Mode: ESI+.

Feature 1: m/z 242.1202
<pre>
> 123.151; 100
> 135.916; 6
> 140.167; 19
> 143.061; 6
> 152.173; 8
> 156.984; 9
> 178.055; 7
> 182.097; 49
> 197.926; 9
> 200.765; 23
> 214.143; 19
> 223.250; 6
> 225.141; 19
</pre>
Tentative composition C12H20NO2S+. This scan alone may not settle the call. Some main peaks are unassigned, so the spectrum may be mixed. Retention time: 0.2 min.

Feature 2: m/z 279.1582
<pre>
> 122.157; 6
> 149.023; 100 C8H5O3+
> 158.904; 11
> 196.927; 11
> 198.895; 8
> 204.943; 6
> 218.934; 6
> 220.971; 38
> 252.926; 8
</pre>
Likely formula C16H22O4 ([M+H]+, ion C16H23O4+). Class: Benzene and substituted derivatives. This scan alone may not settle the call. Confidence 0.71. Retention time: 0.3 min.
Candidates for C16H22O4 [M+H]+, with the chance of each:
Diisobutyl phthalate, CC(C)COC(=O)c1ccccc1C(=O)OCC(C)C (0.22)
Octyl hydrogen phthalate, CCCCCCCCOC(=O)c1ccccc1C(=O)O (0.03)
not listed (0.75)

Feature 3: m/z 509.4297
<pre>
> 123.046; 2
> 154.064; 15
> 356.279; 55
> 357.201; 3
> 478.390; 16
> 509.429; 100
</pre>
Mass differences fit CH5N to 478.390. Candidate ion formulas, none certain: C30H57N2O4+ (score 0.16, explains 56%). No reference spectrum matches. Retention time: 0.8 min.

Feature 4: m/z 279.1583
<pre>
> 131.916; 4
> 149.023; 100 C8H5O3+
> 158.903; 7
> 160.069; 4
> 188.880; 4
> 196.927; 9
> 220.888; 6
> 220.970; 23
> 241.789; 3
</pre>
Likely formula C16H22O4 ([M+H]+, ion C16H23O4+). Confidence 0.94. Retention time: 0.9 min.
Candidates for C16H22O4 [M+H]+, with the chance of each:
Dibutyl phthalate, CCCCOC(=O)c1ccccc1C(=O)OCCCC (0.30)
Diisobutyl phthalate, CC(C)COC(=O)c1ccccc1C(=O)OCC(C)C (0.11)
MEHP, CCCCC(CC)COC(=O)c1ccccc1C(=O)O (0.08)
Octyl hydrogen phthalate, CCCCCCCCOC(=O)c1ccccc1C(=O)O (0.05)
not listed (0.46)

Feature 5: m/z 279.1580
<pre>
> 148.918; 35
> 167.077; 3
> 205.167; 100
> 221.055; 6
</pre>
Ion formula C16H23O4+; adduct and structure open. This scan alone may not settle the call. Some main peaks are unassigned, so the spectrum may be mixed. Retention time: 1.3 min.

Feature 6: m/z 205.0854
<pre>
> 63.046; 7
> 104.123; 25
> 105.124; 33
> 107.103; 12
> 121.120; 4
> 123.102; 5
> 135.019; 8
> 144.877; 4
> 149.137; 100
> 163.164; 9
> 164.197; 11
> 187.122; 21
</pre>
Reads as inorganic or metal-containing ion. This scan alone may not settle the call. Confidence 0.78. Retention time: 1.6 min.

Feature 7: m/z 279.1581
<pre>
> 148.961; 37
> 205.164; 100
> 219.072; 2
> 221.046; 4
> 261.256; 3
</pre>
Ion formula C16H23O4+; adduct and structure open. This scan alone may not settle the call. Some main peaks are unassigned, so the spectrum may be mixed. Retention time: 1.9 min.

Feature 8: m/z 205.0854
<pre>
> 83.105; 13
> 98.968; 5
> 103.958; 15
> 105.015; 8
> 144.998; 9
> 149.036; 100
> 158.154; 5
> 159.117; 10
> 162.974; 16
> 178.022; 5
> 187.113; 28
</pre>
Tentative composition C12H13O3+. This scan alone may not settle the call. Some main peaks are unassigned, so the spectrum may be mixed. Retention time: 2.0 min.

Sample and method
Sample origin: Homo sapiens
MS platform: LTQ Velos ETD
Preparation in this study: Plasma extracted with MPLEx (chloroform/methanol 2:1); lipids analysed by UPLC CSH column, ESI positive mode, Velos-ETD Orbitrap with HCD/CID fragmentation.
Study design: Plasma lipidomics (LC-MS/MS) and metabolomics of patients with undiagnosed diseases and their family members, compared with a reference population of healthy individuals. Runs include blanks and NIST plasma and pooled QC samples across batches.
Sample: material: blood plasma; clinical group: undiagnosed disease network participant (proband or relative); method: LC-MS/MS lipidomics, positive mode
Dataset: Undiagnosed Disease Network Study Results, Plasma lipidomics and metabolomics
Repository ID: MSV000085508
